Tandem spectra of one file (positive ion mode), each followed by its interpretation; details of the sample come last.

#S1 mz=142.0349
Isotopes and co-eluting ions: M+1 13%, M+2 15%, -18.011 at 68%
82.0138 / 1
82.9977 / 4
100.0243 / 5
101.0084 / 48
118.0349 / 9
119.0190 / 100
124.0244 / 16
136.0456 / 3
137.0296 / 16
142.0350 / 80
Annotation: Reads as magnesium adduct ion (MgC4H8NO3+). Estimated probability 0.95. Retention 28.9 min.

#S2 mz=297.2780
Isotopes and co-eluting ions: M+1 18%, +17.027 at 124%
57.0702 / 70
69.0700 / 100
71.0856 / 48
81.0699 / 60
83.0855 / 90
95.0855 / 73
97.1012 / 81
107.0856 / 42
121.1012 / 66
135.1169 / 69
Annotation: Tentatively the lipid FA 18:1 methyl ester (C19H36O2, [M+H]+). Estimated probability 0.65. Retention 28.8 min.
Peaks: m/z 57.0702 C4H9+; m/z 69.0700 C5H9+; m/z 71.0856 C5H11+; m/z 81.0699 C6H9+; m/z 83.0855 C6H11+; m/z 95.0855 C7H11+; m/z 97.1012 C7H13+; m/z 107.0856 C8H11+; m/z 121.1012 C9H13+; m/z 135.1169 C10H15+

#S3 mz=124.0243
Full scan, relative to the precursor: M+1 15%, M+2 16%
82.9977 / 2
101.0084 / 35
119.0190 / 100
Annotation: Reads as magnesium adduct ion (MgC4H6NO2+). Estimated probability 0.91. Retention 28.8 min.

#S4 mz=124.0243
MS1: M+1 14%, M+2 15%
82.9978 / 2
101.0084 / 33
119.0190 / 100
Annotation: Reads as magnesium adduct ion (MgC4H6NO2+). Estimated probability 0.91. Retention 28.9 min.

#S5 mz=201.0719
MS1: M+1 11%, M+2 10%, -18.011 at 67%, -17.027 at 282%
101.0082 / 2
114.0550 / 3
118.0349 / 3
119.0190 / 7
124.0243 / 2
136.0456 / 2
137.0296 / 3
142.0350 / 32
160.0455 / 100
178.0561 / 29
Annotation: Reads as magnesium adduct ion (MgC6H13N2O4+). Estimated probability 0.81. Retention 28.9 min.

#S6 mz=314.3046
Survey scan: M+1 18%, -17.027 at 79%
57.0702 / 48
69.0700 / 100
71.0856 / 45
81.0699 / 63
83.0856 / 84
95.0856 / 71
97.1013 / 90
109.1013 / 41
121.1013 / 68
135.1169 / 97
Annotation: Likely formula C19H36O2 ([M+NH4]+, ion C19H40NO2+). Likely class: Fatty Acyls. Estimated probability 0.72. Retention 28.9 min.
Peaks: m/z 57.0702 C4H9+; m/z 69.0700 C5H9+; m/z 71.0856 C5H11+; m/z 81.0699 C6H9+; m/z 83.0856 C6H11+; m/z 95.0856 C7H11+; m/z 97.1013 C7H13+; m/z 109.1013 C8H13+; m/z 121.1013 C9H13+; m/z 135.1169 C10H15+

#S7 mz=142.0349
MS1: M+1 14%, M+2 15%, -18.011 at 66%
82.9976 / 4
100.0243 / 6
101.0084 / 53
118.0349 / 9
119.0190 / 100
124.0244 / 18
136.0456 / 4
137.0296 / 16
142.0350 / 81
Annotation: Reads as magnesium adduct ion (MgC4H8NO3+). Estimated probability 0.95. Retention 28.7 min.

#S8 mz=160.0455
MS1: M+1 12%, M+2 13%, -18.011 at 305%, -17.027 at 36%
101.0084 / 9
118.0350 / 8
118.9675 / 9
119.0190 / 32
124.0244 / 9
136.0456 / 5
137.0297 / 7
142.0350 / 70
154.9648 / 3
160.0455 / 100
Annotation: Reads as magnesium adduct ion (MgC4H10NO4+). Estimated probability 0.84. Retention 28.9 min.

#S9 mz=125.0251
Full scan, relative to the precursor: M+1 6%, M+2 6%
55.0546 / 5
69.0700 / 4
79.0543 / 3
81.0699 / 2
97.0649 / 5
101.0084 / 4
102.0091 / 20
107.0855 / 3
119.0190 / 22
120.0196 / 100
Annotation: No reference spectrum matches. No confident formula. Retention 28.9 min.

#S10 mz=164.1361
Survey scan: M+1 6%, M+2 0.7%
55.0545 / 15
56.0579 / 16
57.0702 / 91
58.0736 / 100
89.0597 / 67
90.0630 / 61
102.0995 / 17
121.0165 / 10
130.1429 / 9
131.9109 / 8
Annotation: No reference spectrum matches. No confident formula. Retention 28.9 min.

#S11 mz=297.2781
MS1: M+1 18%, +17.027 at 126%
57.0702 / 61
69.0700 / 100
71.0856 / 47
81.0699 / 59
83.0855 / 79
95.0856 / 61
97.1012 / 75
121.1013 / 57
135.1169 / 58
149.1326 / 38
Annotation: Tentatively the lipid FA 18:1 methyl ester (C19H36O2, [M+H]+). Estimated probability 0.65. Retention 29.0 min.
Peaks: m/z 57.0702 C4H9+; m/z 69.0700 C5H9+; m/z 71.0856 C5H11+; m/z 81.0699 C6H9+; m/z 83.0855 C6H11+; m/z 95.0856 C7H11+; m/z 97.1012 C7H13+; m/z 121.1013 C9H13+; m/z 135.1169 C10H15+; m/z 149.1326 C11H17+

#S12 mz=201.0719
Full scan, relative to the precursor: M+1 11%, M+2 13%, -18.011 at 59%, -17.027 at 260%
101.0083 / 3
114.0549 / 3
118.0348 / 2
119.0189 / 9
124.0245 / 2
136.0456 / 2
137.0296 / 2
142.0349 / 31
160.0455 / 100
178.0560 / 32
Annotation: Reads as magnesium adduct ion (MgC6H13N2O4+). Estimated probability 0.81. Retention 28.8 min.

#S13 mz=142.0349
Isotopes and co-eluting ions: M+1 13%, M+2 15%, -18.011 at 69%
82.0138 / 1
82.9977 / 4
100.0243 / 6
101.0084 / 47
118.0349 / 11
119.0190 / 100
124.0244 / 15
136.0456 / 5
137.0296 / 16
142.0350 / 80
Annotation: Reads as magnesium adduct ion (MgC4H8NO3+). Estimated probability 0.95. Retention 29.1 min.

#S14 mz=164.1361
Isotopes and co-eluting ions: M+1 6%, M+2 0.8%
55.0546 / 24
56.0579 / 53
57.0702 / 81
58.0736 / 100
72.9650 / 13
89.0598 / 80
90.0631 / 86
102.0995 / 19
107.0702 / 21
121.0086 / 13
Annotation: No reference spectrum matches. No confident formula. Retention 28.7 min.

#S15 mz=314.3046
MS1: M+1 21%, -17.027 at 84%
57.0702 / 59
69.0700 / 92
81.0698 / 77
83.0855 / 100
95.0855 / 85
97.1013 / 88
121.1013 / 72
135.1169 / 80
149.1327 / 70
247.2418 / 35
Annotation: Likely formula C19H36O2 ([M+NH4]+, ion C19H40NO2+). Likely class: Fatty Acyls. Estimated probability 0.72. Retention 29.1 min.
Peaks: m/z 57.0702 C4H9+; m/z 69.0700 C5H9+; m/z 81.0698 C6H9+; m/z 83.0855 C6H11+; m/z 95.0855 C7H11+; m/z 97.1013 C7H13+; m/z 121.1013 C9H13+; m/z 135.1169 C10H15+; m/z 149.1327 C11H17+; m/z 247.2418 C18H31+

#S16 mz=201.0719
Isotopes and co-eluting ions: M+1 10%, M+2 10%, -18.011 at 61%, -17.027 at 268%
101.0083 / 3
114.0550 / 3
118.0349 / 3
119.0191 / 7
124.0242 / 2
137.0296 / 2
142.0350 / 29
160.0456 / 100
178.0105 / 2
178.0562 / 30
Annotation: Reads as magnesium adduct ion (MgC6H13N2O4+). Estimated probability 0.81. Retention 29.0 min.

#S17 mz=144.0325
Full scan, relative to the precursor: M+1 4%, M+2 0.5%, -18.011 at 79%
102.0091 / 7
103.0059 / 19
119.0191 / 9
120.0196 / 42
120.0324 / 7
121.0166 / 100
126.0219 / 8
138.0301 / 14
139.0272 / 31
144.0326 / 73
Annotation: Reads as calcium adduct ion (CaC4H10NO2+). Estimated probability 0.57. Retention 29.0 min.

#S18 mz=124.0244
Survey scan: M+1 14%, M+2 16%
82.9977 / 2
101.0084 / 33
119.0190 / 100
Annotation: Reads as magnesium adduct ion (MgC4H6NO2+). Estimated probability 0.91. Retention 29.0 min.

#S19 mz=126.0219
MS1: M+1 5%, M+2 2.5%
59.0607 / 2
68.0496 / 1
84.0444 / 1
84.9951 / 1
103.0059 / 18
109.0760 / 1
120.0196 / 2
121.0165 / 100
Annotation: Reads as calcium adduct ion (CaC4H8NO+). Estimated probability 0.69. Retention 28.9 min.

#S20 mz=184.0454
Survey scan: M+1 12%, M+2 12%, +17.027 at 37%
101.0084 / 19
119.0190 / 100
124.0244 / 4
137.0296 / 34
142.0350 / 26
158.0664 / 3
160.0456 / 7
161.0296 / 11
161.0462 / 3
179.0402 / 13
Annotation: Reads as magnesium adduct ion (MgC6H10NO4+). Estimated probability 0.63. Retention 28.9 min.

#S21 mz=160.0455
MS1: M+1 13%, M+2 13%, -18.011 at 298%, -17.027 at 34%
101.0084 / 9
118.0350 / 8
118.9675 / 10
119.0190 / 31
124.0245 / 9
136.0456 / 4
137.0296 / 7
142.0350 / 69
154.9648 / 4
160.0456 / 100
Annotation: Reads as magnesium adduct ion (MgC4H10NO4+). Estimated probability 0.84. Retention 29.1 min.

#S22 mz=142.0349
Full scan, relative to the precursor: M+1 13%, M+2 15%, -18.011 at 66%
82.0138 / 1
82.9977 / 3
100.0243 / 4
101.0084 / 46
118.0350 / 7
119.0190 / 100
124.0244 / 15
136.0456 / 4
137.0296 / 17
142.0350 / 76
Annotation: Reads as magnesium adduct ion (MgC4H8NO3+). Estimated probability 0.95. Retention 29.0 min.

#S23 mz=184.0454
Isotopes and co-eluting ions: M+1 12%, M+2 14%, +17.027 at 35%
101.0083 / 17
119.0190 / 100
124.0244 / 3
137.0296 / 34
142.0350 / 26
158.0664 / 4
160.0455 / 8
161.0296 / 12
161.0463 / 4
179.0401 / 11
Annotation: Reads as magnesium adduct ion (MgC6H10NO4+). Estimated probability 0.63. Retention 28.8 min.

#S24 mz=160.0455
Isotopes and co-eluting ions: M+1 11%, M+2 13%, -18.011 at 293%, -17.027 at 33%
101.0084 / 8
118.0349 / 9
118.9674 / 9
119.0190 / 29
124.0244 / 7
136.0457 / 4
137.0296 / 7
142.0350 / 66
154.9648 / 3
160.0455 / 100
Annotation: Reads as magnesium adduct ion (MgC4H10NO4+). Estimated probability 0.84. Retention 28.8 min.

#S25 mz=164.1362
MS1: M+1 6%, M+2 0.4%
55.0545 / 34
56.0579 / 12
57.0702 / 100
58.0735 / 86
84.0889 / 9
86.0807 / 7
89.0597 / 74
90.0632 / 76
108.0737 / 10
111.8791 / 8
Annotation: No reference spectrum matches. No confident formula. Retention 29.0 min.

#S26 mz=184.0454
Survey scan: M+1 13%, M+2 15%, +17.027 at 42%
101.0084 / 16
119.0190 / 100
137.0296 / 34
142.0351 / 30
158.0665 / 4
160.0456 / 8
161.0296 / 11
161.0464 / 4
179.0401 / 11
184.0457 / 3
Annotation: Reads as magnesium adduct ion (MgC6H10NO4+). Estimated probability 0.63. Retention 29.1 min.

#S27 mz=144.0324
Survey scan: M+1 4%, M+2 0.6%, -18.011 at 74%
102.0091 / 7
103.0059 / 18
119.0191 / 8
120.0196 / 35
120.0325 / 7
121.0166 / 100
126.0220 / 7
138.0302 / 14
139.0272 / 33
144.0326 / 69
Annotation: Reads as calcium adduct ion (CaC4H10NO2+). Estimated probability 0.57. Retention 28.8 min.

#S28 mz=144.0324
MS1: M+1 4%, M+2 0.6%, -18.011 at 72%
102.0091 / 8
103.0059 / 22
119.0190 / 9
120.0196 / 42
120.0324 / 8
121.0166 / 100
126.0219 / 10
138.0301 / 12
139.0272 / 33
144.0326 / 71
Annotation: Reads as calcium adduct ion (CaC4H10NO2+). Estimated probability 0.57. Retention 28.9 min.

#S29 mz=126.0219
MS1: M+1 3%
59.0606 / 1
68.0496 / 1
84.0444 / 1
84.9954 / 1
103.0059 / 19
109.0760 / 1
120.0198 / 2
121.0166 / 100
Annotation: Reads as calcium adduct ion (CaC4H8NO+). Estimated probability 0.69. Retention 29.0 min.

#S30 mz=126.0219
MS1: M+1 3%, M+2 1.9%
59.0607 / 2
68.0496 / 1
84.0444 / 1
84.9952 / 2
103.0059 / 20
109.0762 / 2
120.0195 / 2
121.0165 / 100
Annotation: Reads as calcium adduct ion (CaC4H8NO+). Estimated probability 0.69. Retention 28.8 min.

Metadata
Organism or sample type: Mus musculus
Mass spectrometer: Thermo Exactive Plus Orbitrap
Sample metadata: time: 9 h; material: bone marrow-derived macrophages; method: HILIC, positive mode; genotype: wild type; treatment: medium control (no LPS, complete medium); chromatography: HILIC; XBridge BEH Amide (150 x 2.1mm, 2.5um)
Dataset: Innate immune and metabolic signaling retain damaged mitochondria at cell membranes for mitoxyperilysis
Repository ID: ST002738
